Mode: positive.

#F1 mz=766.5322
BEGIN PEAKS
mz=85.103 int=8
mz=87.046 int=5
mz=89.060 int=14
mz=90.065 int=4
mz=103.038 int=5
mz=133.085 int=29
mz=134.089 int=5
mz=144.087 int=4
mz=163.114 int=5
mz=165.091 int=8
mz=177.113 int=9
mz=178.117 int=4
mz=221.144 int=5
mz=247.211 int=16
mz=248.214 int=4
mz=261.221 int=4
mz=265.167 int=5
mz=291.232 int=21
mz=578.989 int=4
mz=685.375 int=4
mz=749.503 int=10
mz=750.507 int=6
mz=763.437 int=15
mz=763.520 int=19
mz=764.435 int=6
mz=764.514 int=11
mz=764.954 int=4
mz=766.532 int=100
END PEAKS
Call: The ion is C39H76NO13+. Eluted at 6.4 min.

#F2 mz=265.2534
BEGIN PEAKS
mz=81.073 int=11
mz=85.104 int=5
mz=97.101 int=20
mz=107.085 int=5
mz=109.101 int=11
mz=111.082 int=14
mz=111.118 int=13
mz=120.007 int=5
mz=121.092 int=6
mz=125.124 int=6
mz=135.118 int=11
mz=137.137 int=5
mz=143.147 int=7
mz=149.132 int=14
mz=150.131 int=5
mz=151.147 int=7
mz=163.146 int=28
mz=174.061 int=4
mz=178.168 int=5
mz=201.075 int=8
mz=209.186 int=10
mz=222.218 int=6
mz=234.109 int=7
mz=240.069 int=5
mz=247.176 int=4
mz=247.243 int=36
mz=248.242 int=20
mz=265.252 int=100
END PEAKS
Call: The ion is C18H33O+. Eluted at 6.4 min.

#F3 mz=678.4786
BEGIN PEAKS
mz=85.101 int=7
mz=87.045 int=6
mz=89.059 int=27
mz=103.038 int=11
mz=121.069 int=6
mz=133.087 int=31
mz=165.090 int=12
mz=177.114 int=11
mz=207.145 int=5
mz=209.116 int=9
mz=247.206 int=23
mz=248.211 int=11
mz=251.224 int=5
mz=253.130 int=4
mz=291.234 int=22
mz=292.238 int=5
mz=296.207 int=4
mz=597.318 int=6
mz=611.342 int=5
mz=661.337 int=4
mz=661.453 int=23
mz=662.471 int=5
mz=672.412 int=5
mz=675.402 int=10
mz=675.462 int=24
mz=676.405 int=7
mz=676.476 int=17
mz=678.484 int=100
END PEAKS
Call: Neutral losses: NH3 to 661.453. Fragments with one fitting formula: 103.038 C4H7O3+, 89.059 C4H9O2+, 87.045 C4H7O2+, 85.101 C6H13+. Often a marker: 89.059 (polyethylene glycol unit); isomers are possible. Eluted at 6.4 min.

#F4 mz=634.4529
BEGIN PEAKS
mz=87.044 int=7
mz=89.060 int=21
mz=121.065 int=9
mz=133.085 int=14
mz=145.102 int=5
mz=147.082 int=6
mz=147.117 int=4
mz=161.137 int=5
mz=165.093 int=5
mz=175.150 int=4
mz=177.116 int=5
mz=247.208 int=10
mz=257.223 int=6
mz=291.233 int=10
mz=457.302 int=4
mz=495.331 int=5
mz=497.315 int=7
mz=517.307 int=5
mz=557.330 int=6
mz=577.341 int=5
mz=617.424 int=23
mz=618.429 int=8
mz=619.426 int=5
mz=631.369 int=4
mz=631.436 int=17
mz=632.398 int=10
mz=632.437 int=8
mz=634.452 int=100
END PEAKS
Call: The ion is C33H64NO10+. This scan alone may not settle the call. Eluted at 6.4 min.
Peaks:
  m/z 87.044 C4H7O2+
  m/z 89.060 C4H9O2+
  m/z 121.065 C8H9O+
  m/z 145.102 C11H13+
  m/z 147.117 C11H15+
  m/z 291.233 C19H31O2+
  m/z 617.424 C33H61O10+ loss of NH3
  m/z 634.452 C33H64NO10+ (precursor)

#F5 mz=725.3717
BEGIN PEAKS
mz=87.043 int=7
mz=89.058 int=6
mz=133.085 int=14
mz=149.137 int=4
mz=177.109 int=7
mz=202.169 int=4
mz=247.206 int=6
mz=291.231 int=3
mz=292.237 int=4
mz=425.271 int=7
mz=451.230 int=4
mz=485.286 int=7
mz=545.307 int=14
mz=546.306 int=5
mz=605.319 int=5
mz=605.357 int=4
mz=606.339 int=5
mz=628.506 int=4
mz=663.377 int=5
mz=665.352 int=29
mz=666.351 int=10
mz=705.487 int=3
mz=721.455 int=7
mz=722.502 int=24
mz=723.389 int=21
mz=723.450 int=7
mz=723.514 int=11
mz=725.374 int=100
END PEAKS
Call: Tentative composition C35H58NaO14+. This scan alone may not settle the call. Eluted at 6.4 min.

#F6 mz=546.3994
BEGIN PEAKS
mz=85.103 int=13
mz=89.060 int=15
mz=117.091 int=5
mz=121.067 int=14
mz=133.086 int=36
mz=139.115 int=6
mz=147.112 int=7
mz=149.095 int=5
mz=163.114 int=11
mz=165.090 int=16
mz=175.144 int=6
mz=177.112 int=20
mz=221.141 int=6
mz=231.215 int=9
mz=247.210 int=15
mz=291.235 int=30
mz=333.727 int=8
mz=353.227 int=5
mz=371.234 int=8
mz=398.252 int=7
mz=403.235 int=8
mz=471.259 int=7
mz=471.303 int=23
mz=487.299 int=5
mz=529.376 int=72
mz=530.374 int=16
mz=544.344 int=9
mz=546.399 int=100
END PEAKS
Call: C29H56NO8+; most likely C29H52O8 as [M+NH4]+. No structure assigned. Eluted at 6.4 min.

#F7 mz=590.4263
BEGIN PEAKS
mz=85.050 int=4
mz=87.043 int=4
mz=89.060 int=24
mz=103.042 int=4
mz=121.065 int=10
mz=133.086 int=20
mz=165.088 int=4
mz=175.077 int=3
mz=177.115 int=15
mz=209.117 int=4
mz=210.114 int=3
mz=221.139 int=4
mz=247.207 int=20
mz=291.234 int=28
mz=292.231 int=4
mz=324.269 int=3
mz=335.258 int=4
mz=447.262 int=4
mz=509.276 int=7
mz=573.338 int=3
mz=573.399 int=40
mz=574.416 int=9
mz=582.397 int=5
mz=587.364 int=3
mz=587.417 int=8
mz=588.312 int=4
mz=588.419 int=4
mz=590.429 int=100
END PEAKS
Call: Tentative composition C31H60NO9+. Eluted at 6.4 min.
Peaks:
  m/z 87.043 C4H7O2+
  m/z 121.065 C8H9O+
  m/z 209.117 C12H17O3+
  m/z 247.207 C17H27O+
  m/z 324.269 C23H34N+
  m/z 573.399 C31H57O9+ loss of NH3
  m/z 590.429 C31H60NO9+ (precursor)

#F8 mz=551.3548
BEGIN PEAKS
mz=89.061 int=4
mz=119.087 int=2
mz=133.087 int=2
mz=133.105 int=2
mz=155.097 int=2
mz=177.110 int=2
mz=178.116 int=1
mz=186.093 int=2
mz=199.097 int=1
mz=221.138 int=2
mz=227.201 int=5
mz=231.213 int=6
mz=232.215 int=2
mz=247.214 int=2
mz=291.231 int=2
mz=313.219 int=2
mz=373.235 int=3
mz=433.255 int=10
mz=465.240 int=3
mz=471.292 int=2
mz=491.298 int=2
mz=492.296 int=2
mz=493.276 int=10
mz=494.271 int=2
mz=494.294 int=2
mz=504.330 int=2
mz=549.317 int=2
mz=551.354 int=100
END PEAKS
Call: Tentative composition C29H52NaO8+. Another ion of the same compound would help confirm this. Eluted at 6.4 min.

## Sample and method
Source: Homo sapiens
MS platform: maXis
Study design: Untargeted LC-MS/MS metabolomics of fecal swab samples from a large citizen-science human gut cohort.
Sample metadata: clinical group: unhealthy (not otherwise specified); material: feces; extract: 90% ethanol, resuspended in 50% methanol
Project: AmericanGut3K dataset
Tags: Fecal
